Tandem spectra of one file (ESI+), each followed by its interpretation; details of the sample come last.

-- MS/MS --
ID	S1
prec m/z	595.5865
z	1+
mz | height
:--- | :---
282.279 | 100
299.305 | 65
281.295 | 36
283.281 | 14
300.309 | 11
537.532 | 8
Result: Tentative formulas, best first: C36H75N4O2+ (score 0.23, explains 60%). It comes off at 57.3 min.

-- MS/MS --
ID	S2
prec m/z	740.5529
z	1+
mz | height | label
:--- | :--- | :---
146.982 | 100 | C2H5NaO4P+
681.481 | 77 | C37H71NaO7P+ (C3H9N lost)
279.268 | 43 | C19H35O+
535.508 | 25 | C35H67O3+
557.490 | 14 | 
740.556 | 10 | precursor
95.085 | 7 | C7H11+
121.101 | 6 | C9H13+
362.277 | 6 | 
109.101 | 5 | C8H13+
135.117 | 5 | C10H15+
363.280 | 4 | 
97.064 | 4 | C6H9O+
Result: Ion C40H80NNaO7P+, likely [M+Na]+ of C40H80NO7P; structure open. Likely class: Glycerophospholipids. Estimated probability 0.88. It comes off at 57.1 min.

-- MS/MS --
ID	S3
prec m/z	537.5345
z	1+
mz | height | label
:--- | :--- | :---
282.279 | 100 | C18H36NO+
299.306 | 39 | C18H39N2O+
281.295 | 24 | C18H37N2+
Result: [M+H]+ of C34H68N2O2; probably N-[2-(hexadecanoylamino)ethyl]hexadecanamide, CCCCCCCCCCCCCCCC(=O)NCCNC(=O)CCCCCCCCCCCCCCC or a near isomer. Likely class: Fatty Acyls. Estimated probability 0.73. It comes off at 57.2 min.
Chance of each structure for C34H68N2O2 [M+H]+: N-[2-(hexadecanoylamino)ethyl]hexadecanamide, CCCCCCCCCCCCCCCC(=O)NCCNC(=O)CCCCCCCCCCCCCCC: 73%; 2-hexyl-N-[2-(2-hexyldecanoylamino)ethyl]decanamide, CCCCCCCCC(CCCCCC)C(=O)NCCNC(=O)C(CCCCCC)CCCCCCCC: 4%; none of these: 23%

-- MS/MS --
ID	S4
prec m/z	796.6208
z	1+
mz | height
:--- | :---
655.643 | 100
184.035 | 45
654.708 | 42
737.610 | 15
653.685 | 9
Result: Tentative composition C46H87NO7P+. A better scan would help confirm this. It comes off at 57.0 min.

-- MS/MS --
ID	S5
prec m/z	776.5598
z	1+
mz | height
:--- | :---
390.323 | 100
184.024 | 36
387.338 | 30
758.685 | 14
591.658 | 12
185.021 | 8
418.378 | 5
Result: Tentative composition C45H79NO7P+. A better scan would help confirm this. It comes off at 57.1 min.

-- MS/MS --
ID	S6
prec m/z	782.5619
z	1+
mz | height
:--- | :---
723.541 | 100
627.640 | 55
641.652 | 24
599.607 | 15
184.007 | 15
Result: Tentative composition C42H82NNaO8P+. A better scan would help confirm this. Much of the strong signal is not assigned to this ion. It comes off at 57.5 min.

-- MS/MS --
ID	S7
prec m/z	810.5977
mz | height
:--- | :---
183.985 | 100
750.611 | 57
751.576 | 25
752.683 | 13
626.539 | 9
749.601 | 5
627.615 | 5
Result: Tentative composition C46H85NO8P+. Much of the strong signal is not assigned to this ion. It comes off at 57.6 min.

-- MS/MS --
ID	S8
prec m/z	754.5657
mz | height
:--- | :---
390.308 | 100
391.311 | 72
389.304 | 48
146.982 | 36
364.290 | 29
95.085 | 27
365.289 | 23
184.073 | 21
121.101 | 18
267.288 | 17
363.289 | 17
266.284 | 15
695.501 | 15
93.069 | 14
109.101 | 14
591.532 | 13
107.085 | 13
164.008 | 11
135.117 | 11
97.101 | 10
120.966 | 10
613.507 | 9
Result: Fragments with one fitting formula: 135.117 C10H15+, 121.101 C9H13+, 109.101 C8H13+, 107.085 C8H11+, 97.101 C7H13+, 95.085 C7H11+, 93.069 C7H9+. It comes off at 57.3 min.

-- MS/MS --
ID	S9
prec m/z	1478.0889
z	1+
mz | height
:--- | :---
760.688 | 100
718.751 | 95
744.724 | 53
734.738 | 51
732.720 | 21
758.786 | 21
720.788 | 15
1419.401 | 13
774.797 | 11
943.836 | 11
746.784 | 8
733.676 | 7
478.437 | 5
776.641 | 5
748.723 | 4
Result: Tentative composition C82H156N2NaO14P2+. This ion alone may not settle the call. Much of the strong signal is not assigned to this ion. It comes off at 57.7 min.

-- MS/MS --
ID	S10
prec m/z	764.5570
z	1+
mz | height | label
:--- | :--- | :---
378.278 | 100 | C26H36NO+
387.271 | 43 | 
404.298 | 35 | 
746.573 | 18 | 
361.256 | 7 | 
623.590 | 6 | 
183.983 | 5 | 
Result: Ion formula C44H79NO7P+; adduct and structure open. A better scan would help confirm this. Estimated probability 0.98. It comes off at 57.1 min.

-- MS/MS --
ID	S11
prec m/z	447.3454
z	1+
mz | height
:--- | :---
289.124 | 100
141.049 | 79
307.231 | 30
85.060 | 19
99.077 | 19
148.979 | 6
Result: Tentative composition C28H47O4+. A better scan would help confirm this. Much of the strong signal is not assigned to this ion. It comes off at 57.4 min.

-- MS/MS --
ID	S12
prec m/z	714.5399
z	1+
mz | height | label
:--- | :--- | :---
325.273 | 100 | C20H37O3+
339.289 | 63 | C21H39O3+
337.274 | 31 | C21H37O3+
390.276 | 15 | C20H41NO4P+
376.261 | 10 | C19H39NO4P+
292.300 | 7 | C20H38N+
135.117 | 5 | C10H15+
95.085 | 5 | C7H11+
121.101 | 5 | C9H13+
378.277 | 5 | 
351.290 | 4 | C22H39O3+
278.284 | 4 | C19H36N+
Result: Ion C40H77NO7P+, likely [M+H]+ of C40H76NO7P; structure open. Likely class: Glycerophospholipids. Estimated probability 0.99. It comes off at 56.9 min.

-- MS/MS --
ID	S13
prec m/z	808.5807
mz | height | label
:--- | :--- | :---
625.516 | 100 | 
749.508 | 63 | C41H75NaO8P+ (C3H9N lost)
146.982 | 56 | C2H5NaO4P+
184.073 | 50 | 
808.582 | 40 | precursor
603.534 | 30 | C39H71O4+
Result: Tentative composition C44H84NNaO8P+. Estimated probability 0.77. It comes off at 57.0 min.

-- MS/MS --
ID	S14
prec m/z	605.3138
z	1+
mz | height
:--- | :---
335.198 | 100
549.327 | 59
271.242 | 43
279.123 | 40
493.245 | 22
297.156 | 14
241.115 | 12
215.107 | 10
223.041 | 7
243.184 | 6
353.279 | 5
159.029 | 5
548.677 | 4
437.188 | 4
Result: Ion formula C33H51O6P2+; adduct and structure open. A better scan would help confirm this. It comes off at 57.7 min.

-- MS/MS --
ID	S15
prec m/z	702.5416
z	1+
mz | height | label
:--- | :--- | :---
364.297 | 100 | C19H43NO3P+
339.349 | 24 | 
390.320 | 21 | 
684.618 | 14 | 
Result: A weak lead: PE O-34:2, C39H76NO7P, [M+H]+. A better scan would help confirm this. Estimated probability 0.67. It comes off at 57.6 min.

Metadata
Source: Homo sapiens
MS platform: LTQ Orbitrap Velos
Method: lipidomics, positive mode
Time: 3 hours
Treatment: MERS-CoV delta35 mutant infection
Material: Calu-3 2B4 cells
Project: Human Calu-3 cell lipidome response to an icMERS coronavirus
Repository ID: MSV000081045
